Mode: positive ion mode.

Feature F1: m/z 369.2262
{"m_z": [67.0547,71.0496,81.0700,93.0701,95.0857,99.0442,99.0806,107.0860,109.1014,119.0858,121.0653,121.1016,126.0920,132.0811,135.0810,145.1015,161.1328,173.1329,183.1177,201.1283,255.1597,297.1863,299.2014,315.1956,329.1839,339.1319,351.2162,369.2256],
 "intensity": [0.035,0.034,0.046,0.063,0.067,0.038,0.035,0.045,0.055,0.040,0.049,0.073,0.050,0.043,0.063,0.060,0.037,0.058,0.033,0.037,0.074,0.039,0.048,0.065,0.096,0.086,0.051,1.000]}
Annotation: Tentative composition C18H34NaO6+. This ion alone may not settle the call. (p = 0.79). Eluted at 3.7 min.
Fragment ions: 369.2256 C18H34NaO6+ precursor; 351.2162 C18H32NaO5+ (loss of H2O); 255.1597 C14H23O4+; 201.1283 C14H17O+; 183.1177 C14H15+; 173.1329 C13H17+; 161.1328 C12H17+; 145.1015 C11H13+; 135.0810 C9H11O+; 121.1016 C9H13+; 121.0653 C8H9O+; 119.0858 C9H11+; 109.1014 C8H13+; 107.0860 C8H11+; 99.0806 C6H11O+; 99.0442 C5H7O2+; 95.0857 C7H11+; 93.0701 C7H9+; 81.0700 C6H9+; 71.0496 C4H7O+; 67.0547 C5H7+

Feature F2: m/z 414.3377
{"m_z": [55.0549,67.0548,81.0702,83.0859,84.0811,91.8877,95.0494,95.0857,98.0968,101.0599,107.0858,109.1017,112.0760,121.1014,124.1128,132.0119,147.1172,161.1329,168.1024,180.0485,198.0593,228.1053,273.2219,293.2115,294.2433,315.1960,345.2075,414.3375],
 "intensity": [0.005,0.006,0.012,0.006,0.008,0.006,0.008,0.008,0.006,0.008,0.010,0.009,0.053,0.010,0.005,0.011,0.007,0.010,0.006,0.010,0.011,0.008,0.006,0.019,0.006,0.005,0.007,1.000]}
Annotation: Tentative composition C27H44NO2+. (p = 0.63). Eluted at 3.7 min.
Fragment ions: 414.3375 C27H44NO2+ precursor; 294.2433 C18H32NO2+; 273.2219 C19H29O+; 168.1024 C9H14NO2+; 161.1329 C12H17+; 147.1172 C11H15+; 124.1128 C8H14N+; 121.1014 C9H13+; 112.0760 C6H10NO+; 109.1017 C8H13+; 107.0858 C8H11+; 101.0599 C5H9O2+; 98.0968 C6H12N+; 95.0857 C7H11+; 95.0494 C6H7O+; 84.0811 C5H10N+; 83.0859 C6H11+; 81.0702 C6H9+; 67.0548 C5H7+; 55.0549 C4H7+

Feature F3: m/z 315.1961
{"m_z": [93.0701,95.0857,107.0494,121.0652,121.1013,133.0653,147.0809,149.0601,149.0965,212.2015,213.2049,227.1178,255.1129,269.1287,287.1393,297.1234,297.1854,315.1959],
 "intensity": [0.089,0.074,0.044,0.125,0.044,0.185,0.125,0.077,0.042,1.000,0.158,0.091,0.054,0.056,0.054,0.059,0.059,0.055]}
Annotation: Composition C20H27O3+; not identified further. This ion alone may not settle the call. Much of the strong signal is not assigned to this ion. Eluted at 3.7 min.

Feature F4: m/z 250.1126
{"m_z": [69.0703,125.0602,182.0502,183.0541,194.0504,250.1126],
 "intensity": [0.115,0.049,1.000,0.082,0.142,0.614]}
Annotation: [M+H]+ of C11H15N5S; best candidate, uncertain: N-(3-methylbut-2-enyl)-2-methylsulfanyl-7H-purin-6-amine, CSc1nc(NCC=C(C)C)c2[nH]cnc2n1. (p = 0.62). Eluted at 3.8 min.
Fragment ions: 250.1126 C11H16N5S+ precursor; 194.0504 C7H8N5S+ (loss of C4H8); 182.0502 C6H8N5S+ (loss of C5H8); 69.0703 C5H9+
Structure candidates for C11H15N5S [M+H]+, most likely first: N-(3-methylbut-2-enyl)-2-methylsulfanyl-7H-purin-6-amine, CSc1nc(NCC=C(C)C)c2[nH]cnc2n1 (0.62); other (0.38)

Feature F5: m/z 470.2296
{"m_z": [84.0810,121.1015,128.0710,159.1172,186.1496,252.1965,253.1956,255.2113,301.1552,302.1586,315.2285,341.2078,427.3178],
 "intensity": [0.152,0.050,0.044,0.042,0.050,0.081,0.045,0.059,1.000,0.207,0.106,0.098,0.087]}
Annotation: Tentative composition C25H32N3O6+. This ion alone may not settle the call. (p = 0.60). Eluted at 3.8 min.
Fragment ions: 301.1552 C17H21N2O3+; 255.2113 C19H27+; 253.1956 C19H25+; 252.1965 C15H26NO2+; 186.1496 C10H20NO2+; 159.1172 C12H15+; 128.0710 C6H10NO2+; 121.1015 C9H13+; 84.0810 C5H10N+

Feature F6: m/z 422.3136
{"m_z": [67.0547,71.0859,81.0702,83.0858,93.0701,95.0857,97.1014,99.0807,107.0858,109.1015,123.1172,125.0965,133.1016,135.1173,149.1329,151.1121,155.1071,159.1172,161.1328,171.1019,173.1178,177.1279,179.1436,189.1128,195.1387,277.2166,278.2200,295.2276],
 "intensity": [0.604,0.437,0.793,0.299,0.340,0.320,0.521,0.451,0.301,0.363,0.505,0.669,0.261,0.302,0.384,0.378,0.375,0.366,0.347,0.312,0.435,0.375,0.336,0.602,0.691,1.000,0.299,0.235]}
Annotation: Probably MG 18:1;O3, C21H40O7, as [M+NH4]+. (p = 0.84). Eluted at 3.8 min.
Fragment ions: 295.2276 C18H31O3+; 277.2166 C18H29O2+; 195.1387 C12H19O2+; 189.1128 C9H17O4+; 179.1436 C12H19O+; 177.1279 C12H17O+; 173.1178 C9H17O3+; 171.1019 C9H15O3+; 161.1328 C12H17+; 159.1172 C12H15+; 155.1071 C9H15O2+; 151.1121 C10H15O+; 149.1329 C11H17+; 135.1173 C10H15+; 133.1016 C10H13+; 125.0965 C8H13O+; 123.1172 C9H15+; 109.1015 C8H13+; 107.0858 C8H11+; 99.0807 C6H11O+; 97.1014 C7H13+; 95.0857 C7H11+; 93.0701 C7H9+; 83.0858 C6H11+; 81.0702 C6H9+; 71.0859 C5H11+; 67.0547 C5H7+

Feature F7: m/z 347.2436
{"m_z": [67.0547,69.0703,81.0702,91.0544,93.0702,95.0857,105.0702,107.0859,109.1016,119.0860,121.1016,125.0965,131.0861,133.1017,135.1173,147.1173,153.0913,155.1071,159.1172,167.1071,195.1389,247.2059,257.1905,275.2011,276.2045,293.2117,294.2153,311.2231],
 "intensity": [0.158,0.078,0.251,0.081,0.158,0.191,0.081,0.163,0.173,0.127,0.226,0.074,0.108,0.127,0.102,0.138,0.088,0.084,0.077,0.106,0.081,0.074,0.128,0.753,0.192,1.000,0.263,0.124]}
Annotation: C18H35O6+; most likely C18H34O6 as [M+H]+. No structure assigned. Class: Fatty Acyls. (p = 1.00). Eluted at 3.8 min.
Fragment ions: 311.2231 C18H31O4+ (loss of 2 H2O); 293.2117 C18H29O3+ (loss of 3 H2O); 275.2011 C18H27O2+ (loss of H8O4); 257.1905 C18H25O+ (loss of H10O5); 247.2059 C17H27O+; 167.1071 C10H15O2+; 159.1172 C12H15+; 155.1071 C9H15O2+; 153.0913 C9H13O2+; 147.1173 C11H15+; 135.1173 C10H15+; 133.1017 C10H13+; 131.0861 C10H11+; 125.0965 C8H13O+; 121.1016 C9H13+; 119.0860 C9H11+; 109.1016 C8H13+; 107.0859 C8H11+; 105.0702 C8H9+; 95.0857 C7H11+; 93.0702 C7H9+; 91.0544 C7H7+; 81.0702 C6H9+; 69.0703 C5H9+; 67.0547 C5H7+
Structure candidates for C18H34O6 [M+H]+, most likely first: Phloionic acid, O=C(O)CCCCCCCC(O)C(O)CCCCCCCC(=O)O (0.30); other (0.70)

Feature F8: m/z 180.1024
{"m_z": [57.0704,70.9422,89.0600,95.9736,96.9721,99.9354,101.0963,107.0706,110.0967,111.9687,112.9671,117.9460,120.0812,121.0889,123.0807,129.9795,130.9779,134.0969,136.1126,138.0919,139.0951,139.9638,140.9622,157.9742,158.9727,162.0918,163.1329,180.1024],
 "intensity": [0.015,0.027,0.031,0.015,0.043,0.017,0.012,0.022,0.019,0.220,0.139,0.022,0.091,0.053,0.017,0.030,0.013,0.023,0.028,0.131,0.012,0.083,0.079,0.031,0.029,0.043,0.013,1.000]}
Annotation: Tentative composition C10H14NO2+. May be an in-source fragment. Eluted at 3.8 min.

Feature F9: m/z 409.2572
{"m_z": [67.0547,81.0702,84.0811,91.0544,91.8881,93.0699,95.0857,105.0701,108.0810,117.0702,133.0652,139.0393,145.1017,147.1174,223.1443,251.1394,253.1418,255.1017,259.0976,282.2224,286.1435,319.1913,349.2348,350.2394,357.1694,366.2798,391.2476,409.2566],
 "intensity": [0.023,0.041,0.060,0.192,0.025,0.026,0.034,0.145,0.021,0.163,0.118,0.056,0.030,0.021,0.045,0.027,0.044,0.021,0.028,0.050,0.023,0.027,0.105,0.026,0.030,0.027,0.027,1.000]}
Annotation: Neutral losses: H2O to 391.2476. By mass alone: 147.1174 C11H15+, 145.1017 C11H13+, 139.0393 C7H7O3+, 117.0702 C9H9+, 108.0810 C7H10N+, 105.0701 C8H9+, 95.0857 C7H11+, 93.0699 C7H9+, 91.0544 C7H7+, 84.0811 C5H10N+, 81.0702 C6H9+, 67.0547 C5H7+. Commonly read as 91.0544 (benzyl or tropylium), 84.0811 (lysine or pipecolate immonium), though other structures fit. Eluted at 3.8 min.

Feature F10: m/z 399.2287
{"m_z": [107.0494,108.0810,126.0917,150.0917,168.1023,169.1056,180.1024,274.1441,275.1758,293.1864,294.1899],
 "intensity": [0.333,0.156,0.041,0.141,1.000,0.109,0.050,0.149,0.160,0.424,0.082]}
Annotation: C23H31N2O4+; most likely C23H30N2O4 as [M+H]+. No structure assigned. (p = 0.85). Eluted at 3.8 min.
Fragment ions: 293.1864 C16H25N2O3+; 275.1758 C16H23N2O2+; 274.1441 C16H20NO3+; 180.1024 C10H14NO2+; 168.1023 C9H14NO2+; 150.0917 C9H12NO+; 126.0917 C7H12NO+; 108.0810 C7H10N+; 107.0494 C7H7O+

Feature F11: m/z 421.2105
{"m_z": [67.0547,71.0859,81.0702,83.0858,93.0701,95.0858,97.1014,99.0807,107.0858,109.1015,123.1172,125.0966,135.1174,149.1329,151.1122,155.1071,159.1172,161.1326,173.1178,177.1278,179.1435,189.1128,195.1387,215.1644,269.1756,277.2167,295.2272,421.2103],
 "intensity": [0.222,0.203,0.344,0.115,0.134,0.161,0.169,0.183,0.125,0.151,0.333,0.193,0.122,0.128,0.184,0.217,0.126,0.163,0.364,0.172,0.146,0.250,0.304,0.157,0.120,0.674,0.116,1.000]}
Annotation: C23H30N2NaO4+; most likely C23H30N2O4 as [M+Na]+. No structure assigned. This ion alone may not settle the call. (p = 0.79). Eluted at 3.8 min.
Fragment ions: 421.2103 C23H30N2NaO4+ precursor; 269.1756 C15H25O4+; 215.1644 C12H23O3+; 195.1387 C12H19O2+; 189.1128 C9H17O4+; 179.1435 C12H19O+; 177.1278 C12H17O+; 173.1178 C9H17O3+; 161.1326 C12H17+; 159.1172 C12H15+; 155.1071 C9H15O2+; 151.1122 C10H15O+; 149.1329 C11H17+; 135.1174 C10H15+; 125.0966 C8H13O+; 123.1172 C9H15+; 109.1015 C8H13+; 107.0858 C8H11+; 99.0807 C6H11O+; 97.1014 C7H13+; 95.0858 C7H11+; 93.0701 C7H9+; 83.0858 C6H11+; 81.0702 C6H9+; 71.0859 C5H11+; 67.0547 C5H7+

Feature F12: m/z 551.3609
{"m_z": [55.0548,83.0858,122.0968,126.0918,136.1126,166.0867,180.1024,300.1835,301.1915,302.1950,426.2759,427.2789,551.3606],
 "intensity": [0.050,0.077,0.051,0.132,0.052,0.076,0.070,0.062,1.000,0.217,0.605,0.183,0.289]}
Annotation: Tentative composition C32H47N4O4+. (p = 0.50). Eluted at 3.8 min.
Fragment ions: 551.3606 C32H47N4O4+ precursor; 426.2759 C25H36N3O3+; 301.1915 C18H25N2O2+; 180.1024 C10H14NO2+; 166.0867 C9H12NO2+; 136.1126 C9H14N+; 126.0918 C7H12NO+; 122.0968 C8H12N+; 83.0858 C6H11+; 55.0548 C4H7+

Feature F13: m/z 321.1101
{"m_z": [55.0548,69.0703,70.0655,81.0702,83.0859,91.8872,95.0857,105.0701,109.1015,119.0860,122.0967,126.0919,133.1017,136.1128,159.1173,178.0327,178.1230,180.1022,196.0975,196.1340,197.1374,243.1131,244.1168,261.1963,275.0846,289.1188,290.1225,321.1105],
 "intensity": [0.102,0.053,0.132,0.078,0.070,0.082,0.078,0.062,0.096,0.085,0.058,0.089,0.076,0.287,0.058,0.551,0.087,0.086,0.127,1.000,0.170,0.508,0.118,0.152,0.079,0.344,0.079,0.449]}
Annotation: By mass alone: 159.1173 C12H15+, 136.1128 C9H14N+, 133.1017 C10H13+, 126.0919 C7H12NO+, 122.0967 C8H12N+, 119.0860 C9H11+, 109.1015 C8H13+, 105.0701 C8H9+, 95.0857 C7H11+, 83.0859 C6H11+, 81.0702 C6H9+, 70.0655 C4H8N+, 69.0703 C5H9+, 55.0548 C4H7+. Eluted at 3.9 min.

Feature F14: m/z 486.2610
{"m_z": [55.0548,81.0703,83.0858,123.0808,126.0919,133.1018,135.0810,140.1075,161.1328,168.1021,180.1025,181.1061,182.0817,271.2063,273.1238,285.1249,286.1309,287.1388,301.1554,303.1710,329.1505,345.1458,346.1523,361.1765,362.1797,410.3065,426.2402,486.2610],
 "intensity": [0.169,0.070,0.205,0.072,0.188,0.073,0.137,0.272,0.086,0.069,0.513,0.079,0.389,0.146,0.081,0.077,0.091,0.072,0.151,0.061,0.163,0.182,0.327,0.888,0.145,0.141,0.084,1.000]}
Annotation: C26H36N3O6+; most likely C26H35N3O6 as [M+H]+. No structure assigned. (p = 0.72). Eluted at 3.9 min.
Fragment ions: 486.2610 C26H36N3O6+ precursor; 426.2402 C24H32N3O4+ (loss of C2H4O2); 361.1765 C19H25N2O5+; 346.1523 C18H22N2O5+•; 345.1458 C18H21N2O5+; 329.1505 C18H21N2O4+; 303.1710 C17H23N2O3+; 301.1554 C17H21N2O3+; 287.1388 C16H19N2O3+; 285.1249 C16H17N2O3+; 273.1238 C15H17N2O3+; 271.2063 C19H27O+; 182.0817 C9H12NO3+; 180.1025 C10H14NO2+; 168.1021 C9H14NO2+; 161.1328 C12H17+; 140.1075 C8H14NO+; 135.0810 C9H11O+; 133.1018 C10H13+; 126.0919 C7H12NO+; 123.0808 C8H11O+; 83.0858 C6H11+; 81.0703 C6H9+; 55.0548 C4H7+

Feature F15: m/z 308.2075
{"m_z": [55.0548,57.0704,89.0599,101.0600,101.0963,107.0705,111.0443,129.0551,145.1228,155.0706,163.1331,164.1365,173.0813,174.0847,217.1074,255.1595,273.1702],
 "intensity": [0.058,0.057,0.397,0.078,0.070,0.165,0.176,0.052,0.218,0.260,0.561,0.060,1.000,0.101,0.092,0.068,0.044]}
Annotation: Composition C14H30NO6+; not identified further. (p = 1.00). Eluted at 3.9 min.
Fragment ions: 273.1702 C14H25O5+ (loss of H2O + NH3); 255.1595 C14H23O4+ (loss of 2 H2O + NH3); 163.1331 C8H19O3+; 155.0706 C8H11O3+; 145.1228 C8H17O2+; 129.0551 C6H9O3+; 111.0443 C6H7O2+; 107.0705 C4H11O3+; 101.0963 C6H13O+; 101.0600 C5H9O2+; 89.0599 C4H9O2+; 57.0704 C4H9+; 55.0548 C4H7+

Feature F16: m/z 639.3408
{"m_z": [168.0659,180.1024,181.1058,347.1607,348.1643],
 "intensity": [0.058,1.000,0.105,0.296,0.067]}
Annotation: C34H47N4O8+; most likely C34H46N4O8 as [M+H]+. No structure assigned. (p = 0.77). Eluted at 3.9 min.
Fragment ions: 347.1607 C18H23N2O5+; 180.1024 C10H14NO2+; 168.0659 C8H10NO3+

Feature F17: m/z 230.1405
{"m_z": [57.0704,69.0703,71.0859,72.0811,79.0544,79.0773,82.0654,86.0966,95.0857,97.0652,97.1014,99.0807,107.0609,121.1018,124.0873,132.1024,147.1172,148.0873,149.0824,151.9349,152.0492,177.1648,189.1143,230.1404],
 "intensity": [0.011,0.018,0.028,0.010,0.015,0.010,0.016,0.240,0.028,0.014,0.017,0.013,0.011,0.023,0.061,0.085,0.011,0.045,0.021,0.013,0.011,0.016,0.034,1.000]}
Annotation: C12H16N5+; most likely C12H15N5 as [M+H]+. No structure assigned. A better scan would help confirm this. (p = 0.91). Eluted at 3.9 min.
Fragment ions: 230.1404 C12H16N5+ precursor; 189.1143 C10H13N4+ (loss of C2H3N); 149.0824 C7H9N4+ (loss of C5H7N); 148.0873 C8H10N3+ (loss of C4H6N2); 124.0873 C6H10N3+; 121.1018 C9H13+; 107.0609 C6H7N2+; 97.1014 C7H13+; 95.0857 C7H11+; 86.0966 C5H12N+; 82.0654 C5H8N+; 79.0544 C6H7+; 72.0811 C4H10N+; 71.0859 C5H11+; 69.0703 C5H9+; 57.0704 C4H9+
Structure candidates for C12H15N5 [M+H]+, most likely first: Cc1cc(C)nc(Nc2nc(C)cc(C)n2)n1 (0.44); Cc1cc(Nc2cc(C)nc(C)n2)nc(C)n1 (0.05); Cc1cc(Nc2nc(C)cc(C)n2)nc(C)n1 (in silico) (0.04); other (0.47)

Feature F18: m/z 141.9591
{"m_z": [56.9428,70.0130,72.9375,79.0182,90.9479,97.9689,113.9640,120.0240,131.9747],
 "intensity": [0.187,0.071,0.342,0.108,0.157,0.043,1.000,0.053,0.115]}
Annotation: Reads as inorganic or metal-containing ion. (p = 0.80). Eluted at 3.9 min.

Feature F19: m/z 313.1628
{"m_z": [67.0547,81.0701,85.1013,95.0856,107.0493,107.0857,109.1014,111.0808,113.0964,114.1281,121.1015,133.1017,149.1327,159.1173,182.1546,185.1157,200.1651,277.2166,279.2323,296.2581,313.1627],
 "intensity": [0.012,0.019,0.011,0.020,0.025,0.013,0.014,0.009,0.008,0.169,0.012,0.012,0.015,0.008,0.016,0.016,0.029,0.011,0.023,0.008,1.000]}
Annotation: Tentative composition C14H26NaO6+. Eluted at 3.9 min.

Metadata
Sample origin: Homo sapiens
MS platform: Q Exactive
Method: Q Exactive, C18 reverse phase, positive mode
Treatment: vegan diet
Material form: aqueous
Extract: methanol-water (1:1)
Material: feces
Data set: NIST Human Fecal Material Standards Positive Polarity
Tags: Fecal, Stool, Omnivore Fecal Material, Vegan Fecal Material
